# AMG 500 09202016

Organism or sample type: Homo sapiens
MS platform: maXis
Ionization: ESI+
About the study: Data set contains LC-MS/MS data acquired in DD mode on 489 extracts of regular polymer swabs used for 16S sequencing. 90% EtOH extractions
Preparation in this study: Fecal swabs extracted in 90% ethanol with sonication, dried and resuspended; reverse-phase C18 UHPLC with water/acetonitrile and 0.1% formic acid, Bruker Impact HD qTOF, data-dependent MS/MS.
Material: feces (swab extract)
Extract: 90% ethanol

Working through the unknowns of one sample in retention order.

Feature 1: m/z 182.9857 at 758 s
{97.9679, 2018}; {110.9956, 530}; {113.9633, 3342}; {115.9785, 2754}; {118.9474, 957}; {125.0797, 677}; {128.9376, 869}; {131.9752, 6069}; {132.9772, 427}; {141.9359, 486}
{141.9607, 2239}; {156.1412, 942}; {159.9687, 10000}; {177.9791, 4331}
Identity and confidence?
Reads as inorganic or metal-containing ion.

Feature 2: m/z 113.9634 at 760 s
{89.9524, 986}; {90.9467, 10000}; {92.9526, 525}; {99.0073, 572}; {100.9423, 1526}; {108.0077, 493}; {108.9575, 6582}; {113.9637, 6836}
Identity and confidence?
Reads as inorganic or metal-containing ion.

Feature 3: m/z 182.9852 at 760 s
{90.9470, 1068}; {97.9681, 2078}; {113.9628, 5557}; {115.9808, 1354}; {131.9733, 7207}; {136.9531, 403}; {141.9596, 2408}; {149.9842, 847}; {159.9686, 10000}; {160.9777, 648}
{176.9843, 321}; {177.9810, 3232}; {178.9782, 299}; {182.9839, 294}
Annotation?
Reads as inorganic or metal-containing ion.

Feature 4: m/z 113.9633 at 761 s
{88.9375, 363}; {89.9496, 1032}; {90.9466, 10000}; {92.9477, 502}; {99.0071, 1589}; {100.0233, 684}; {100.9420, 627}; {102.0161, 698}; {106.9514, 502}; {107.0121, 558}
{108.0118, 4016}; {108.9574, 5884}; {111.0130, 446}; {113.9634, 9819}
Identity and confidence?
Reads as inorganic or metal-containing ion.

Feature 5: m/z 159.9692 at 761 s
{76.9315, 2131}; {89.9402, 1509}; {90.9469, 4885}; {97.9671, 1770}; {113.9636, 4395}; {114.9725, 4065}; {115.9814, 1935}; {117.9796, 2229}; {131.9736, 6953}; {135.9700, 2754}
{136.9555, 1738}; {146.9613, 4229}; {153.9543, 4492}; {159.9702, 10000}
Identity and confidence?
Reads as inorganic or metal-containing ion.

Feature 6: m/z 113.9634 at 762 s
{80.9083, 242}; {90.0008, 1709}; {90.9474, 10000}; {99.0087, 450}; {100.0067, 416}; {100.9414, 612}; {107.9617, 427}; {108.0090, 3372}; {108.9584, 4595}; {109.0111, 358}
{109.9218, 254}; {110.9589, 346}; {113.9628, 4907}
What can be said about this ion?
Reads as inorganic or metal-containing ion.

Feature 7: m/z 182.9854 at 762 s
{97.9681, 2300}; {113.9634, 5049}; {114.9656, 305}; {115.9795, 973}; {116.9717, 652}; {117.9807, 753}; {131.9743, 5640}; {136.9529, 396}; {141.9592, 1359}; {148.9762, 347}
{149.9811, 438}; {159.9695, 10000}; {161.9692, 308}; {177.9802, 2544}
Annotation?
Reads as inorganic or metal-containing ion.

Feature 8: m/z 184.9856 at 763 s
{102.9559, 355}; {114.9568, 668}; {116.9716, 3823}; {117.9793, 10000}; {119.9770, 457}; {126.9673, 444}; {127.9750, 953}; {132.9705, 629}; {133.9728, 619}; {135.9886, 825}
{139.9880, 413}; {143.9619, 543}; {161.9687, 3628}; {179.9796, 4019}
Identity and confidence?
Reads as inorganic or metal-containing ion.

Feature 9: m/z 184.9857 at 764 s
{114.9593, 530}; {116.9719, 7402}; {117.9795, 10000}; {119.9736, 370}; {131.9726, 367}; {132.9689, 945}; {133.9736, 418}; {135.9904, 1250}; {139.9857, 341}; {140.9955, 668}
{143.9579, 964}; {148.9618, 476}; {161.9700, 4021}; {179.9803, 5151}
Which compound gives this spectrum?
Reads as inorganic or metal-containing ion.

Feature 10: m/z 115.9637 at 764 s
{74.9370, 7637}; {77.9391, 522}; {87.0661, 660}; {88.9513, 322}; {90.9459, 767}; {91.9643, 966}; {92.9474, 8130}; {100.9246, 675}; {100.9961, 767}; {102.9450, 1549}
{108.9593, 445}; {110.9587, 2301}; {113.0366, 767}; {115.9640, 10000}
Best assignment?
Reads as inorganic or metal-containing ion.

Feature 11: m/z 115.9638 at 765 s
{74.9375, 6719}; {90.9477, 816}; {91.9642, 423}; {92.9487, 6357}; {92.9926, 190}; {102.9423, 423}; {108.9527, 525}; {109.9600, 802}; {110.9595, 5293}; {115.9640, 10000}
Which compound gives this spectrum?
Reads as inorganic or metal-containing ion.

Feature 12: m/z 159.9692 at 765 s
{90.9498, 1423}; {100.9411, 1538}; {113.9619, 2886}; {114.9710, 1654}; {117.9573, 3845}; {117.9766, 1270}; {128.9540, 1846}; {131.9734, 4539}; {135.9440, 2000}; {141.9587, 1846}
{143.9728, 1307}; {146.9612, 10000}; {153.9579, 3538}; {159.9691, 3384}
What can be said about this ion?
Reads as inorganic or metal-containing ion.

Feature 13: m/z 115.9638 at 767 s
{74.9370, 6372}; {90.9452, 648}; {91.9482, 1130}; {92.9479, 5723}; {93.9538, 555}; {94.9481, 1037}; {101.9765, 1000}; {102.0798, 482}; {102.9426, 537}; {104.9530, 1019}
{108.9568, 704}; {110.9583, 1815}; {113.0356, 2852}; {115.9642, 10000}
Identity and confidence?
Reads as inorganic or metal-containing ion.

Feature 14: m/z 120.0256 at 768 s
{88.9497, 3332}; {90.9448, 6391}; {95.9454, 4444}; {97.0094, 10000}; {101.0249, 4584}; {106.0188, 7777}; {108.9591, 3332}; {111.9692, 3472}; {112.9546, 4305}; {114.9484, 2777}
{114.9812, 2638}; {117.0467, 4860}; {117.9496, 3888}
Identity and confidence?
Reads as inorganic or metal-containing ion.

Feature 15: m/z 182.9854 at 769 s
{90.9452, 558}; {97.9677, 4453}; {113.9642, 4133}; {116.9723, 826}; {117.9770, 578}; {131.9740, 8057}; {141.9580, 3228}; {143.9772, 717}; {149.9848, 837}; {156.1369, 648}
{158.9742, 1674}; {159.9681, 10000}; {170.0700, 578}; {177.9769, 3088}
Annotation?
Reads as inorganic or metal-containing ion.

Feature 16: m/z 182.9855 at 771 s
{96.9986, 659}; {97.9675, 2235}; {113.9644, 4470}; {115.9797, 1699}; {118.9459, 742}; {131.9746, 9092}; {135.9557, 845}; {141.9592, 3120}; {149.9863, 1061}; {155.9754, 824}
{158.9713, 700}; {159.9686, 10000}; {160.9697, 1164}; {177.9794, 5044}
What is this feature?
Reads as inorganic or metal-containing ion.

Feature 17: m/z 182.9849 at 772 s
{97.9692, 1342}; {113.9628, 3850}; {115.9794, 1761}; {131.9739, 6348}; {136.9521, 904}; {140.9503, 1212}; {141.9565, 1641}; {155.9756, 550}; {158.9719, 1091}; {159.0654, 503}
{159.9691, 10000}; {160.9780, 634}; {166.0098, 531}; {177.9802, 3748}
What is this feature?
Reads as inorganic or metal-containing ion.

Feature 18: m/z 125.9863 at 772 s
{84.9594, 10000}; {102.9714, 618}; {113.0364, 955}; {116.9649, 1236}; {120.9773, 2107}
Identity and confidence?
Reads as calcium adduct ion (CaC3H4NO2+). This scan alone may not settle the call.

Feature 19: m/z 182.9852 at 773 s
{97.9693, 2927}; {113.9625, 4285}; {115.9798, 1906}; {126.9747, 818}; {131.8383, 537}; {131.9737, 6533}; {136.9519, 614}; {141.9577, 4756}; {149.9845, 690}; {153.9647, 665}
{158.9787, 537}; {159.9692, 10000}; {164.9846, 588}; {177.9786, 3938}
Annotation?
Reads as inorganic or metal-containing ion.

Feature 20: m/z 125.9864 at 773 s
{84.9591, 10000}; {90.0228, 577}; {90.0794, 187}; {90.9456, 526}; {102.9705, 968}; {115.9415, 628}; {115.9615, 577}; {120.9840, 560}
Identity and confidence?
Reads as calcium adduct ion (CaC3H4NO2+).

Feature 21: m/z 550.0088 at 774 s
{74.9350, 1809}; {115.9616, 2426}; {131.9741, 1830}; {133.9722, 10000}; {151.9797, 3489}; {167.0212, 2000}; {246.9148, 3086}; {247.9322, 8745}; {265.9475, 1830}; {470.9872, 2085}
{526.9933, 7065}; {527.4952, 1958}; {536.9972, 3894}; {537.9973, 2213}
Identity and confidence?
Reads as inorganic or metal-containing ion.

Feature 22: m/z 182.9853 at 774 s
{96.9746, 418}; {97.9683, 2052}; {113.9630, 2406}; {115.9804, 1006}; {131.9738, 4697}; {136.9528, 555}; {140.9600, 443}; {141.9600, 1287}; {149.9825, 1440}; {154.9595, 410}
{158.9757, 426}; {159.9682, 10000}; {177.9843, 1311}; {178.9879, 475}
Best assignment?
Reads as inorganic or metal-containing ion.

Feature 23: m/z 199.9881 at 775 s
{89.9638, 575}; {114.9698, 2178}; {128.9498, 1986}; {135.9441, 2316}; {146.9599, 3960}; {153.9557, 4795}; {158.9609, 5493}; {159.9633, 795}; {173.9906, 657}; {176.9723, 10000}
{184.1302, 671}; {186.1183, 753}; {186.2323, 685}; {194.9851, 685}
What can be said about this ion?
Reads as inorganic or metal-containing ion.

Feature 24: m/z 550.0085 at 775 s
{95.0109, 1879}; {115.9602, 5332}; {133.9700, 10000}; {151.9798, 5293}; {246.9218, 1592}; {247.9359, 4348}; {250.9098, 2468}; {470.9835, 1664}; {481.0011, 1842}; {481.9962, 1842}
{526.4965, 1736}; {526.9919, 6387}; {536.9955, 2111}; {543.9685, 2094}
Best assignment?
Reads as inorganic or metal-containing ion.

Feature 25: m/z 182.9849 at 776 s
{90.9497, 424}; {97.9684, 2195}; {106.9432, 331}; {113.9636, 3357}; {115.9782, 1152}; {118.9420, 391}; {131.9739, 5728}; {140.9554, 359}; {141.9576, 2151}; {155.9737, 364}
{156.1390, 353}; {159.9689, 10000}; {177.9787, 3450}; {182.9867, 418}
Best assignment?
Reads as inorganic or metal-containing ion.

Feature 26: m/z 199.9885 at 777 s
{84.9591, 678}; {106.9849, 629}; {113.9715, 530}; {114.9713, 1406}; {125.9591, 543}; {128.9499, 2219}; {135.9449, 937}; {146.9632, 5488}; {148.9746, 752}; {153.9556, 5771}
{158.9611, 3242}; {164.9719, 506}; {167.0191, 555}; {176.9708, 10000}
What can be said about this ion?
Reads as inorganic or metal-containing ion.

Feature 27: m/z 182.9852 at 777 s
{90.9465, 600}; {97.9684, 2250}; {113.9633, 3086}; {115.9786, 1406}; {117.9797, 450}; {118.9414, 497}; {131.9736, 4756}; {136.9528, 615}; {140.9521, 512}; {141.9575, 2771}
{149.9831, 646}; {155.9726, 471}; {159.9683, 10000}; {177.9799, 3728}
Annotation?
Reads as inorganic or metal-containing ion.

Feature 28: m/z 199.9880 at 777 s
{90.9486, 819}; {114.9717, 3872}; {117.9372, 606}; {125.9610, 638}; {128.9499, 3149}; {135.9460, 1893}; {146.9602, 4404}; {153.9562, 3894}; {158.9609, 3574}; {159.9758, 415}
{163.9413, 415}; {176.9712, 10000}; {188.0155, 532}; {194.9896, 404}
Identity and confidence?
Reads as inorganic or metal-containing ion.

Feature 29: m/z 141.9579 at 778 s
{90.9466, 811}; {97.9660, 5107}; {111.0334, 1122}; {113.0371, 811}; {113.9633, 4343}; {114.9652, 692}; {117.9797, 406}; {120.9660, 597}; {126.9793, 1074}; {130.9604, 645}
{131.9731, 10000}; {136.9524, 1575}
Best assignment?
Reads as inorganic or metal-containing ion.
